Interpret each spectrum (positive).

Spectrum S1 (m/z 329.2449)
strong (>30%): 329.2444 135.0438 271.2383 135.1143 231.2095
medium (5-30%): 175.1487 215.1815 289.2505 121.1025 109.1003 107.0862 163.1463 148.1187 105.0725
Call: Tentative composition C20H34NaO2+. This scan alone may not settle the call. RT 563 s.

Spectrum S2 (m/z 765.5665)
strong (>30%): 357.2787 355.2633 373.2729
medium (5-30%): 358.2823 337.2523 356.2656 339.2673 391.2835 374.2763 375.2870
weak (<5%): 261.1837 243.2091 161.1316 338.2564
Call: Tentative composition C48H77O7+. RT 464 s.
Annotated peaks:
m/z 161.1316 C12H17+
m/z 243.2091 C18H27+
m/z 261.1837 C17H25O2+
m/z 337.2523 C24H33O+
m/z 339.2673 C24H35O+
m/z 355.2633 C24H35O2+
m/z 357.2787 C24H37O2+
m/z 373.2729 C24H37O3+
m/z 375.2870 C24H39O3+
m/z 391.2835 C24H39O4+

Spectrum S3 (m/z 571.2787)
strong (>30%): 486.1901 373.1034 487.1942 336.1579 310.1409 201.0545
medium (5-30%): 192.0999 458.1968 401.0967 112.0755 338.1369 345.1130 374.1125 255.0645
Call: Tentatively O=C(C1C=CC(c2ccc3c(c2)OCO3)C(C=Cc2ccc3c(c2)OCO3)C1C(=O)N1CCCCC1)N1CCCCC1 or a related isomer (C34H38N2O6, [M+H]+). Likely class: Benzodioxoles. RT 570 s.
Annotated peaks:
m/z 112.0755 C6H10NO+
m/z 192.0999 C11H14NO2+
m/z 201.0545 C12H9O3+
m/z 255.0645 C15H11O4+
m/z 310.1409 C19H20NO3+
m/z 336.1579 C21H22NO3+
m/z 338.1369 C20H20NO4+
m/z 345.1130 C22H17O4+
m/z 373.1034 C23H17O5+
m/z 401.0967 C24H17O6+
m/z 458.1968 C28H28NO5+
m/z 486.1901 C29H28NO6+ (C5H11N lost)
Candidates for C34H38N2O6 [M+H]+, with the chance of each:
O=C(C1C=CC(c2ccc3c(c2)OCO3)C(C=Cc2ccc3c(c2)OCO3)C1C(=O)N1CCCCC1)N1CCCCC1: 29%
O=C(C1C=CC(c2ccc3c(c2)OCO3)C(C(=O)N2CCCCC2)C1C=Cc1ccc2c(c1)OCO2)N1CCCCC1: 13%
Pipercyclobutanamide A(rel), O=C(C=CC1C(C=Cc2ccc3c(c2)OCO3)C(C(=O)N2CCCCC2)C1c1ccc2c(c1)OCO2)N1CCCCC1: 5%
O=C(C=CC1C(c2ccc3c(c2)OCO3)C=CC(C(=O)N2CCCCC2)C1c1ccc2c(c1)OCO2)N1CCCCC1: 5%
O=C(C1C(C=Cc2ccc3c(c2)OCO3)C(C=Cc2ccc3c(c2)OCO3)C1C(=O)N1CCCCC1)N1CCCCC1: 3%
not listed: 45%

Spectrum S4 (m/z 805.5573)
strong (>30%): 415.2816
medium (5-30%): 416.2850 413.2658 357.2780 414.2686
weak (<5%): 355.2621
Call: Tentative composition C48H78NaO8+. Likely class: Steroids and steroid derivatives. RT 464 s.
Candidates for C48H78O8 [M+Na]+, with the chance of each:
CC(CCC(=O)OC1CCC2(C)C(C1)CC(O)C1C2CC(O)C2(C)C(C(C)CCC(=O)O)CCC12)C1CCC2C3CCC4CC(O)CCC4(C)C3CC(O)C12C: 13%
CC(CCC(=O)OC1CCC2(C)C(C1)CC(O)C1C2CC(O)C2(C)C(C(C)CCC(=O)O)CCC12)C1CCC2C3C(O)CC4CC(O)CCC4(C)C3CCC12C: 11%
not listed: 76%

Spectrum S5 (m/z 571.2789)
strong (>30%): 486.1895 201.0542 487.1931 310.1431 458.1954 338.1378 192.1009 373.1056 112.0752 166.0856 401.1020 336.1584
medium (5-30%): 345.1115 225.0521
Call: Tentatively O=C(C1C=CC(c2ccc3c(c2)OCO3)C(C=Cc2ccc3c(c2)OCO3)C1C(=O)N1CCCCC1)N1CCCCC1 or a related isomer (C34H38N2O6, [M+H]+). RT 568 s.
Annotated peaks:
m/z 112.0752 C6H10NO+
m/z 166.0856 C9H12NO2+
m/z 192.1009 C11H14NO2+
m/z 201.0542 C12H9O3+
m/z 310.1431 C19H20NO3+
m/z 336.1584 C21H22NO3+
m/z 338.1378 C20H20NO4+
m/z 345.1115 C22H17O4+
m/z 373.1056 C23H17O5+
m/z 401.1020 C24H17O6+
m/z 458.1954 C28H28NO5+
m/z 486.1895 C29H28NO6+ (C5H11N lost)
Candidates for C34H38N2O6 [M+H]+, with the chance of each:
O=C(C1C=CC(c2ccc3c(c2)OCO3)C(C=Cc2ccc3c(c2)OCO3)C1C(=O)N1CCCCC1)N1CCCCC1: 29%
O=C(C1C=CC(c2ccc3c(c2)OCO3)C(C(=O)N2CCCCC2)C1C=Cc1ccc2c(c1)OCO2)N1CCCCC1: 13%
Pipercyclobutanamide A(rel), O=C(C=CC1C(C=Cc2ccc3c(c2)OCO3)C(C(=O)N2CCCCC2)C1c1ccc2c(c1)OCO2)N1CCCCC1: 5%
O=C(C=CC1C(c2ccc3c(c2)OCO3)C=CC(C(=O)N2CCCCC2)C1c1ccc2c(c1)OCO2)N1CCCCC1: 5%
O=C(C1C(C=Cc2ccc3c(c2)OCO3)C(C=Cc2ccc3c(c2)OCO3)C1C(=O)N1CCCCC1)N1CCCCC1: 3%
not listed: 45%

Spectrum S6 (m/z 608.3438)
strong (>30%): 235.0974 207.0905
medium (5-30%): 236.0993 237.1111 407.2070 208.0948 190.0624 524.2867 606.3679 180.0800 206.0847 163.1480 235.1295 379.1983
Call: Tentative composition C33H46N5O6+. RT 489 s.
Annotated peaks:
m/z 163.1480 C12H19+
m/z 180.0800 C13H10N+
m/z 207.0905 C14H11N2+
m/z 235.1295 C9H19N2O5+
m/z 407.2070 C23H27N4O3+
Candidates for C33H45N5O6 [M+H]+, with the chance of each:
CCCCC(=O)N(Cc1ccc(-c2ccccc2-c2nn[nH]n2)cc1)C(C(=O)OC(C)OC(=O)OC(C)CCCC)C(C)C: 23%
not listed: 77%

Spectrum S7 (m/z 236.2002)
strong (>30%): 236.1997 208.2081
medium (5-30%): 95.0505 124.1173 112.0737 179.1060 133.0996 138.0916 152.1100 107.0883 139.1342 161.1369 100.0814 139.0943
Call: Ion formula C15H26NO+; adduct and structure open. This scan alone may not settle the call. RT 552 s.

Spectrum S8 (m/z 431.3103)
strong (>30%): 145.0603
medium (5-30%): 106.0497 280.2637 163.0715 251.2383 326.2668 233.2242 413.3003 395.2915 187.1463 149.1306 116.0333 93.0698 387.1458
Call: Tentatively N-3-hydroxy-13-methyl-hexadecanoyl glycyl-serine, CC(C)CCCCCCCCCCCC(O)CC(=O)NCC(=O)NC(CO)C(=O)O or a related isomer (C22H42N2O6, [M+H]+). Likely class: Carboxylic acids and derivatives. This scan alone may not settle the call. RT 550 s.
Annotated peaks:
m/z 93.0698 C7H9+
m/z 106.0497 C3H8NO3+
m/z 116.0333 C4H6NO3+
m/z 145.0603 C5H9N2O3+
m/z 149.1306 C11H17+
m/z 163.0715 C5H11N2O4+
m/z 187.1463 C14H19+
m/z 233.2242 C17H29+
m/z 251.2383 C17H31O+
m/z 280.2637 C18H34NO+
m/z 326.2668 C19H36NO3+
m/z 395.2915 C22H39N2O4+ (2 H2O lost)
m/z 413.3003 C22H41N2O5+ (H2O lost)
Candidates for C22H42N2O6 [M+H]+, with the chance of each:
N-3-hydroxy-13-methyl-hexadecanoyl glycyl-serine, CC(C)CCCCCCCCCCCC(O)CC(=O)NCC(=O)NC(CO)C(=O)O: 58%
CCCCCCCCCCCCCCC(O)CC(=O)NCC(=O)NC(CO)C(=O)O (in silico): 4%
not listed: 38%

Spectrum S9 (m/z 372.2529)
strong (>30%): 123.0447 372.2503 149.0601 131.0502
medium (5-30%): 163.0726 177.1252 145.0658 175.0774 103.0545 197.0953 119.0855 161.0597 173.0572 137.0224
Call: Likely formula C23H33NO3 ([M+H]+, ion C23H34NO3+). RT 538 s.
Annotated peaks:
m/z 103.0545 C8H7+
m/z 119.0855 C9H11+
m/z 123.0447 C7H7O2+
m/z 131.0502 C9H7O+
m/z 137.0224 C7H5O3+
m/z 145.0658 C10H9O+
m/z 149.0601 C9H9O2+
m/z 161.0597 C10H9O2+
m/z 177.1252 C12H17O+
m/z 197.0953 C14H13O+
m/z 372.2503 C23H34NO3+ precursor
Candidates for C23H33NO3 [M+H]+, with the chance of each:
CC(C)CNC(=O)C=CC=CCCCCCCC=Cc1ccc(O)c(O)c1 (in silico): 17%
CC(C)CNC(=O)C=CCCCCCCCC=Cc1ccc2c(c1)OCO2: 8%
not listed: 75%

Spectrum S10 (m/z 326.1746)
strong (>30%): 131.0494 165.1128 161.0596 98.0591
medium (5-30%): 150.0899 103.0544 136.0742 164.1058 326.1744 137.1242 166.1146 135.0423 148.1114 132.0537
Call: Tentative composition C20H24NO3+. RT 515 s.
Annotated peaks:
m/z 98.0591 C5H8NO+
m/z 103.0544 C8H7+
m/z 131.0494 C9H7O+
m/z 135.0423 C8H7O2+
m/z 136.0742 C8H10NO+
m/z 148.1114 C10H14N+
m/z 150.0899 C9H12NO+
m/z 161.0596 C10H9O2+
m/z 164.1058 C10H14NO+
m/z 326.1744 C20H24NO3+ precursor
Candidates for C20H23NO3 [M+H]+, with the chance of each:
CCOC(CNC(=O)C=Cc1ccccc1)c1ccc(OC)cc1: 40%
O=C(C=CC=CCCC=Cc1ccc2c(c1)OCO2)N1CCCC1: 4%
not listed: 56%

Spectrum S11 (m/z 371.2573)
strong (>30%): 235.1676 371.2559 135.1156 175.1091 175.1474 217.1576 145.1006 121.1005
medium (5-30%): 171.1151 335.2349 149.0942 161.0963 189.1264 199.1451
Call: [M+H]+ of C24H34O3, probably 3-oxochola-4,6-dien-24-oate, CC(CCC(=O)O)C1CCC2C3C=CC4=CC(=O)CCC4(C)C3CCC12C. Likely class: Steroids and steroid derivatives. RT 549 s.
Annotated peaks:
m/z 121.1005 C9H13+
m/z 135.1156 C10H15+
m/z 145.1006 C11H13+
m/z 149.0942 C10H13O+
m/z 161.0963 C11H13O+
m/z 171.1151 C13H15+
m/z 175.1474 C13H19+
m/z 189.1264 C13H17O+
m/z 217.1576 C15H21O+
m/z 235.1676 C15H23O2+
m/z 335.2349 C24H31O+ (2 H2O lost)
m/z 371.2559 C24H35O3+ precursor
Candidates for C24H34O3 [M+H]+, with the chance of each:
3-oxochola-4,6-dien-24-oate, CC(CCC(=O)O)C1CCC2C3C=CC4=CC(=O)CCC4(C)C3CCC12C: 82%
C=CCC1CC2=CC(=O)CCC2(C)C2CCC3(C)C(CC(=O)O)CCC3C12: 3%
not listed: 15%

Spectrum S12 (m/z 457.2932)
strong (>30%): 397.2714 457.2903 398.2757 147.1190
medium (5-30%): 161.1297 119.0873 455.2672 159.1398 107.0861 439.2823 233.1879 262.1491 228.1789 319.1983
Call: Tentative composition C26H42NaO5+. This scan alone may not settle the call. RT 583 s.
Annotated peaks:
m/z 107.0861 C8H11+
m/z 439.2823 C26H40NaO4+ (H2O lost)
m/z 457.2903 C26H42NaO5+ precursor

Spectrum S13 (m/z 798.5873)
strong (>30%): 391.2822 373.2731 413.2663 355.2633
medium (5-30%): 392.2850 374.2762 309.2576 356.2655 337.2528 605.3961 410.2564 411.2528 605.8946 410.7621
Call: Tentative composition C48H80NO8+. Another ion of the same compound would help confirm this. RT 473 s.
Annotated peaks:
m/z 309.2576 C23H33+
m/z 337.2528 C24H33O+
m/z 355.2633 C24H35O2+
m/z 373.2731 C24H37O3+
m/z 391.2822 C24H39O4+
m/z 410.2564 C22H36NO6+
m/z 411.2528 C26H35O4+
m/z 413.2663 C26H37O4+

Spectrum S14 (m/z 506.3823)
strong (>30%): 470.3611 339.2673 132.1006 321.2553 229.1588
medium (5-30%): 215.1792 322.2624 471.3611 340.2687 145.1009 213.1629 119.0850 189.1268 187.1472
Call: [M+H]+ of C30H51NO5; probably leucinodeoxycholic acid, CC(C)CC(NC(=O)CCC(C)C1CCC2C3CCC4CC(O)CCC4(C)C3CC(O)C12C)C(=O)O or a near isomer. Likely class: Steroids and steroid derivatives. RT 523 s.
Annotated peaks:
m/z 119.0850 C9H11+
m/z 132.1006 C6H14NO2+
m/z 145.1009 C11H13+
m/z 187.1472 C14H19+
m/z 189.1268 C13H17O+
m/z 213.1629 C16H21+
m/z 215.1792 C16H23+
m/z 229.1588 C16H21O+
m/z 470.3611 C30H48NO3+ (2 H2O lost)
Candidates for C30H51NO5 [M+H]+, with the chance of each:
leucinodeoxycholic acid, CC(C)CC(NC(=O)CCC(C)C1CCC2C3CCC4CC(O)CCC4(C)C3CC(O)C12C)C(=O)O: 73%
Ile-DCA, CCC(C)C(NC(=O)CCC(C)C1CCC2C3CCC4CC(O)CCC4(C)C3CC(O)C12C)C(=O)O: 3%
not listed: 24%

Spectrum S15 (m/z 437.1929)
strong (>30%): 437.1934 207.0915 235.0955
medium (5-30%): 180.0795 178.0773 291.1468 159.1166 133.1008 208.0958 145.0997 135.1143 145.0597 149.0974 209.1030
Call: Tentative composition C24H30NaO6+. This scan alone may not settle the call. RT 482 s.

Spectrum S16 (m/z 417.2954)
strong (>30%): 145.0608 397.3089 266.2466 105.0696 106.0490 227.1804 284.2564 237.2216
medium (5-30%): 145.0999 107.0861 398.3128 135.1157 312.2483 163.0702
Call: Likely formula C21H40N2O6 ([M+H]+, ion C21H41N2O6+). This scan alone may not settle the call. RT 522 s.
Annotated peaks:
m/z 105.0696 C8H9+
m/z 106.0490 C3H8NO3+
m/z 107.0861 C8H11+
m/z 135.1157 C10H15+
m/z 145.0608 C5H9N2O3+
m/z 145.0999 C11H13+
m/z 163.0702 C5H11N2O4+
m/z 227.1804 C17H23+
m/z 237.2216 C16H29O+
m/z 266.2466 C17H32NO+
m/z 284.2564 C17H34NO2+
Candidates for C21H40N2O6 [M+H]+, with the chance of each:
CCCCCCCCCCCCCC(O)CC(=O)NCC(=O)NC(CO)C(=O)O (in silico): 12%
CC(C)CCCCCCCCCCC(O)CC(=O)NCC(=O)NC(CO)C(=O)O (in silico): 5%
not listed: 83%

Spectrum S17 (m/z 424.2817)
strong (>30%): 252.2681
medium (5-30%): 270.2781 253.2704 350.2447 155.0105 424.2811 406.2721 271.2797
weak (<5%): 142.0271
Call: Tentatively the lipid LPE O-15:1 (C20H42NO6P, [M+H]+). RT 531 s.
Annotated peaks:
m/z 155.0105 C3H8O5P+
m/z 252.2681 C17H34N+
m/z 270.2781 C17H36NO+
m/z 350.2447 C17H37NO4P+ (C3H6O2 lost)
m/z 406.2721 C20H41NO5P+ (H2O lost)
m/z 424.2811 C20H43NO6P+ precursor

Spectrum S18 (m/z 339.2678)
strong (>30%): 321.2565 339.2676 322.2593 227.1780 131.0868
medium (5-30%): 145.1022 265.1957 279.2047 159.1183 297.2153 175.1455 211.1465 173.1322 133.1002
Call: Tentative composition C24H35O+. RT 498 s.
Annotated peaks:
m/z 131.0868 C10H11+
m/z 133.1002 C10H13+
m/z 145.1022 C11H13+
m/z 173.1322 C13H17+
m/z 211.1465 C16H19+
m/z 227.1780 C17H23+
m/z 265.1957 C20H25+ (C4H10O lost)
m/z 321.2565 C24H33+ (H2O lost)
m/z 339.2676 C24H35O+ precursor

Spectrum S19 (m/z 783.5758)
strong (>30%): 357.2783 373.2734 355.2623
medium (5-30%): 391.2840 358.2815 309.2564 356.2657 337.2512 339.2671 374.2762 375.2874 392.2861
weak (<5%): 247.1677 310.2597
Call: Tentative composition C48H77O8+. The selected precursor is its M+2 isotope peak. RT 466 s.

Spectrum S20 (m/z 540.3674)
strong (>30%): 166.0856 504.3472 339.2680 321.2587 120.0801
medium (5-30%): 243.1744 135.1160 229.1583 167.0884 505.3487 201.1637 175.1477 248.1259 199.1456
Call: [M+H]+ of C33H49NO5; best candidate, uncertain: Phe-DCA, CC(CCC(=O)NC(Cc1ccccc1)C(=O)O)C1CCC2C3CCC4CC(O)CCC4(C)C3CC(O)C12C. Likely class: Steroids and steroid derivatives. RT 533 s.
Annotated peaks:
m/z 120.0801 C8H10N+
m/z 135.1160 C10H15+
m/z 166.0856 C9H12NO2+
m/z 175.1477 C13H19+
m/z 199.1456 C15H19+
m/z 201.1637 C15H21+
m/z 229.1583 C16H21O+
m/z 243.1744 C17H23O+
m/z 248.1259 C14H18NO3+
m/z 321.2587 C24H33+
m/z 339.2680 C24H35O+
m/z 504.3472 C33H46NO3+ (2 H2O lost)
Candidates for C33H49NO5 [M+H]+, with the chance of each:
Phe-DCA, CC(CCC(=O)NC(Cc1ccccc1)C(=O)O)C1CCC2C3CCC4CC(O)CCC4(C)C3CC(O)C12C: 62%
Phenylalanine conjugated chenodeoxycholic acid, CC(CCC(=O)NC(Cc1ccccc1)C(=O)O)C1CCC2C3C(O)CC4CC(O)CCC4(C)C3CCC12C: 4%
not listed: 34%

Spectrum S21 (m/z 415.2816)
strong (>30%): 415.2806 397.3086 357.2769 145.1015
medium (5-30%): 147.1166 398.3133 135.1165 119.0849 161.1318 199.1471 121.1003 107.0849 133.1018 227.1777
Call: Ion formula C24H40NaO4+; adduct and structure open. Likely class: Steroids and steroid derivatives. RT 512 s.
Annotated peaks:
m/z 107.0849 C8H11+
m/z 119.0849 C9H11+
m/z 121.1003 C9H13+
m/z 133.1018 C10H13+
m/z 135.1165 C10H15+
m/z 145.1015 C11H13+
m/z 147.1166 C11H15+
m/z 161.1318 C12H17+
m/z 415.2806 C24H40NaO4+ precursor

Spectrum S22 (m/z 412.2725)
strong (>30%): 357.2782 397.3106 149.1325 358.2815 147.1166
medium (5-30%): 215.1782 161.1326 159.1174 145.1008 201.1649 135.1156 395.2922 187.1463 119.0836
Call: Low-mass fragments fit 161.1326 C12H17+, 149.1325 C11H17+. RT 508 s.

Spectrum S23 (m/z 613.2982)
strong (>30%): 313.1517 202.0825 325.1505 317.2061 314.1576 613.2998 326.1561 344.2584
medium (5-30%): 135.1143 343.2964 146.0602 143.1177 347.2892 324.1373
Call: Tentative composition C33H42N4NaO6+. This scan alone may not settle the call. RT 584 s.
Annotated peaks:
m/z 143.1177 C7H15N2O+
m/z 146.0602 C9H8NO+
m/z 613.2998 C33H42N4NaO6+ precursor

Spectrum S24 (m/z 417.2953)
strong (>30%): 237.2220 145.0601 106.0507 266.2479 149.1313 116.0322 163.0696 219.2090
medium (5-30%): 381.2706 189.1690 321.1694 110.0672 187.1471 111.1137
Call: Likely formula C21H40N2O6 ([M+H]+, ion C21H41N2O6+). This scan alone may not settle the call. RT 530 s.
Annotated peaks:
m/z 106.0507 C3H8NO3+
m/z 116.0322 C4H6NO3+
m/z 145.0601 C5H9N2O3+
m/z 149.1313 C11H17+
m/z 163.0696 C5H11N2O4+
m/z 187.1471 C14H19+
m/z 219.2090 C16H27+
m/z 237.2220 C16H29O+
m/z 266.2479 C17H32NO+
m/z 381.2706 C21H37N2O4+ (2 H2O lost)
Candidates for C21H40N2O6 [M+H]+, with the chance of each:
CCCCCCCCCCCCCC(O)CC(=O)NCC(=O)NC(CO)C(=O)O (in silico): 12%
CC(C)CCCCCCCCCCC(O)CC(=O)NCC(=O)NC(CO)C(=O)O (in silico): 5%
not listed: 83%

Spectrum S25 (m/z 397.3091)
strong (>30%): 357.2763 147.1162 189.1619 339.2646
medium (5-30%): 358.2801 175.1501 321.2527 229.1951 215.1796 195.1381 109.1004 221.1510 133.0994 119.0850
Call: Likely formula C27H44O4 ([M+H-2H2O]+, ion C27H41O2+). Likely class: Steroids and steroid derivatives. RT 512 s.
Annotated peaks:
m/z 109.1004 C8H13+
m/z 119.0850 C9H11+
m/z 133.0994 C10H13+
m/z 147.1162 C11H15+
m/z 189.1619 C14H21+
m/z 195.1381 C12H19O2+
m/z 215.1796 C16H23+
m/z 221.1510 C14H21O2+
m/z 229.1951 C17H25+
m/z 339.2646 C24H35O+ (C3H6O lost)
m/z 357.2763 C24H37O2+ (C3H4 lost)
Candidates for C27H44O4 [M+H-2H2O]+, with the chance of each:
C=CCOC(=O)CCC(C)C1CCC2C3CCC4CC(O)CCC4(C)C3CC(O)C12C: 35%
C=CCC1C(O)C2C3CCC(C(C)CCC(=O)O)C3(C)CCC2C2(C)CCC(O)CC12: 5%
Isolithocholic acid, acetate-methyl ester, COC(=O)CCC(C)C1CCC2C3CCC4CC(OC(C)=O)CCC4(C)C3CCC12C: 4%
CC(=O)OC1CC2CC(C)CCC2(C)C2CCC3(C)C(C(C)CCC(=O)O)CCC3C12: 4%
not listed: 52%

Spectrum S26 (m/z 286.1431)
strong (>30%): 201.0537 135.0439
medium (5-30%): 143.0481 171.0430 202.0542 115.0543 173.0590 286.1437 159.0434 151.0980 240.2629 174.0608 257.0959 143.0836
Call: [M+H]+ of C17H19NO3; best candidate, uncertain: Piperine, O=C(C=CC=Cc1ccc2c(c1)OCO2)N1CCCCC1. Likely class: Benzodioxoles. RT 484 s.
Annotated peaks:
m/z 115.0543 C9H7+
m/z 135.0439 C8H7O2+
m/z 143.0481 C10H7O+
m/z 143.0836 C11H11+
m/z 159.0434 C10H7O2+
m/z 171.0430 C11H7O2+
m/z 173.0590 C11H9O2+
m/z 201.0537 C12H9O3+ (C5H11N lost)
m/z 286.1437 C17H20NO3+ precursor
Candidates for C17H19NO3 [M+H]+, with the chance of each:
Piperine, O=C(C=CC=Cc1ccc2c(c1)OCO2)N1CCCCC1: 58%
not listed: 42%

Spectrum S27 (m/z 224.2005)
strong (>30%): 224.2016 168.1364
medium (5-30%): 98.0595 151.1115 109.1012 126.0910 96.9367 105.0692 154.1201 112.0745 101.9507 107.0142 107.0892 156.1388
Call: Tentative composition C14H26NO+. RT 528 s.

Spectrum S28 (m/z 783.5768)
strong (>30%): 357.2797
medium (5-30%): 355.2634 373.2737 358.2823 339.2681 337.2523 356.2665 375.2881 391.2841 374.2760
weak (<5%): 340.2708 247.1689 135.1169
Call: Tentatively CC(CCC(=O)O)C1CCC2C3C(O)CC4CC(OC(=O)CCC(C)C5CCC6C7C(O)CC8CC(O)CCC8(C)C7CC(O)C56C)CCC4(C)C3CCC12C or a related isomer (C48H78O8, [M+H]+). RT 464 s.
Annotated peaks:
m/z 337.2523 C24H33O+
m/z 339.2681 C24H35O+
m/z 355.2634 C24H35O2+
m/z 357.2797 C24H37O2+
m/z 373.2737 C24H37O3+
m/z 375.2881 C24H39O3+
m/z 391.2841 C24H39O4+
Candidates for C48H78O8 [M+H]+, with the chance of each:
CC(CCC(=O)O)C1CCC2C3C(O)CC4CC(OC(=O)CCC(C)C5CCC6C7C(O)CC8CC(O)CCC8(C)C7CC(O)C56C)CCC4(C)C3CCC12C: 26%
CC(CCC(=O)OC1CCC2(C)C(C1)CC(O)C1C2CC(O)C2(C)C(C(C)CCC(=O)O)CCC12)C1CCC2C3CCC4CC(O)CCC4(C)C3CC(O)C12C: 10%
CC(CCC(=O)OC1CCC2(C)C(C1)CC(O)C1C2CC(O)C2(C)C(C(C)CCC(=O)O)CCC12)C1CCC2C3C(O)CC4CC(O)CCC4(C)C3CCC12C: 7%
not listed: 57%

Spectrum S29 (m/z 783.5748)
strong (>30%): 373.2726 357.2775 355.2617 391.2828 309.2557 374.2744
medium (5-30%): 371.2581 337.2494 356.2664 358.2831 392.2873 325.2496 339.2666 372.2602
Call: Tentative composition C48H79O8+. RT 477 s.
Annotated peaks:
m/z 309.2557 C23H33+
m/z 325.2496 C23H33O+
m/z 337.2494 C24H33O+
m/z 339.2666 C24H35O+
m/z 355.2617 C24H35O2+
m/z 357.2775 C24H37O2+
m/z 371.2581 C24H35O3+
m/z 373.2726 C24H37O3+
m/z 391.2828 C24H39O4+
Candidates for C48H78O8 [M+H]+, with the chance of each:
CC(CCC(=O)OC1CCC2(C)C(C1)CC(O)C1C2CC(O)C2(C)C(C(C)CCC(=O)O)CCC12)C1CCC2C3CCC4CC(O)CCC4(C)C3CC(O)C12C: 29%
CC(CCC(=O)O)C1CCC2C3C(O)CC4CC(OC(=O)CCC(C)C5CCC6C7C(O)CC8CC(O)CCC8(C)C7CC(O)C56C)CCC4(C)C3CCC12C: 14%
CC(CCC(=O)OC1CCC2(C)C(C1)CC(O)C1C2CC(O)C2(C)C(C(C)CCC(=O)O)CCC12)C1CCC2C3C(O)CC4CC(O)CCC4(C)C3CCC12C: 4%
not listed: 53%

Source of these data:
Listed for the study as a whole: Homo sapiens, Rattus norvegicus
Mass spectrometer: maXis
Preparation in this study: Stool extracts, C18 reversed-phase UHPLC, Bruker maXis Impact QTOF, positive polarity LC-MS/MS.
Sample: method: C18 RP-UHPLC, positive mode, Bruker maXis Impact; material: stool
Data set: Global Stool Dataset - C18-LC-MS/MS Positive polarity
Tags: Stool
